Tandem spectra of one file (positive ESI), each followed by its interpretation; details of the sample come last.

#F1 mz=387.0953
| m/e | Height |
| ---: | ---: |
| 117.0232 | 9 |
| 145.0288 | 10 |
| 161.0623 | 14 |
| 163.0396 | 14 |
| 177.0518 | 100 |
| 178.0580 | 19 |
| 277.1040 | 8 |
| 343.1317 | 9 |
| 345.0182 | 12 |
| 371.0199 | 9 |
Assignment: The ion is C16H19O11+. A better scan would help confirm this. Some main peaks are unassigned, so the spectrum may be mixed. RT 39 s.

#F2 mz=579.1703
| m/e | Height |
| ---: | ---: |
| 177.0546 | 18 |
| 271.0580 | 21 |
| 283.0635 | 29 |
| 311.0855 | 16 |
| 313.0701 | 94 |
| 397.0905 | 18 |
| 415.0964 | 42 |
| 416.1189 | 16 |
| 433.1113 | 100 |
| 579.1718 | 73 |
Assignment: Likely formula C27H30O14 ([M+H]+, ion C27H31O14+). RT 135 s.
Assigned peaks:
177.0546: C10H9O3+
271.0580: C15H11O5+
283.0635: C9H15O10+
313.0701: C17H13O6+
397.0905: C21H17O8+
433.1113: C21H21O10+
579.1718: precursor
Chance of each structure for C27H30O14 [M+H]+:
Vitexin-2''-O-rhamnoside, CC1OC(OC2C(c3c(O)cc(O)c4c(=O)cc(-c5ccc(O)cc5)oc34)OC(CO)C(O)C2O)C(O)C(O)C1O (0.27)
CC1OC(Oc2ccccc2-c2cc(=O)c3c(O)cc(O)c(C4OC(CO)C(O)C(O)C4O)c3o2)C(O)C(O)C1O (0.05)
CC1OC(OCC2OC(c3c(O)cc(O)c4c(=O)cc(-c5ccc(O)cc5)oc34)C(O)C(O)C2O)C(O)C(O)C1O (0.04)
something else (0.64)

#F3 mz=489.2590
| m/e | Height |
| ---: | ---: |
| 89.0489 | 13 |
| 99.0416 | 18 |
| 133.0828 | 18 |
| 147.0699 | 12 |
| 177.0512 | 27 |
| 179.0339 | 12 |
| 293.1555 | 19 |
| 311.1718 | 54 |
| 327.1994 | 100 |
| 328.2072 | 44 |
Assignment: Tentative composition C20H41O13+. Another ion of the same compound would help confirm this. RT 93 s.
Assigned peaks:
179.0339: C9H7O4+
293.1555: C13H25O7+
311.1718: C13H27O8+
327.1994: C14H31O8+

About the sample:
Source: Citrus sinensis
Mass spectrometer: maXis 4G
Extract: ethanol (100%)
Material: leaf
Data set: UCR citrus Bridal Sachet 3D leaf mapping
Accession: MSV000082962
